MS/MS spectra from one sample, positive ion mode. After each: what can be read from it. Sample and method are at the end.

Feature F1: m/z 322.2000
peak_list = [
    (55.055, 7, "C4H7+"),
    (81.070, 6, "C6H9+"),
    (83.086, 8, "C6H11+"),
    (95.086, 7, "C7H11+"),
    (101.060, 11, "C5H9O2+"),
    (126.091, 12, "C7H12NO+"),
    (180.102, 33, "C10H14NO2+"),
    (196.097, 9, "C10H14NO3+"),
    (198.113, 37, "C10H16NO3+"),
    (204.138, 15, "C13H18NO+"),
    (222.149, 14, "C13H20NO2+"),
    (259.205, 8),
    (287.200, 6),
    (322.202, 100, "C18H28NO4+ precursor")
]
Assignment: Ion formula probably C18H28NO4+. tR 2.5 min.

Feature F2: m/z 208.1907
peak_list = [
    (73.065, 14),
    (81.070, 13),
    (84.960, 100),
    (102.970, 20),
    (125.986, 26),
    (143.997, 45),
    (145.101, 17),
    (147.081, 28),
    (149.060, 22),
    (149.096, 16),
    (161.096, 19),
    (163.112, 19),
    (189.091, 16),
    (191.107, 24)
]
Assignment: Ion formula probably C10H26NO3+. The call may need more than this one scan. Much of the strong signal is not assigned to this ion. tR 2.4 min.

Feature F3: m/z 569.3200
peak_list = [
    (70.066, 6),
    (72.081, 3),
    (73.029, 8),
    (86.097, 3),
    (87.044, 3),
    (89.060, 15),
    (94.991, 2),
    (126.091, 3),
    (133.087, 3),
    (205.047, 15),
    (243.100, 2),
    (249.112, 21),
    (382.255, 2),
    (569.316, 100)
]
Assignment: Small ions: 89.060 C4H9O2+, 87.044 C4H7O2+, 86.097 C5H12N+, 73.029 C3H5O2+, 72.081 C4H10N+, 70.066 C4H8N+. tR 2.4 min.

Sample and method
Species: Rattus norvegicus
MS platform: Q Exactive
Run details: material: feces
Data set: ONR RatStudy
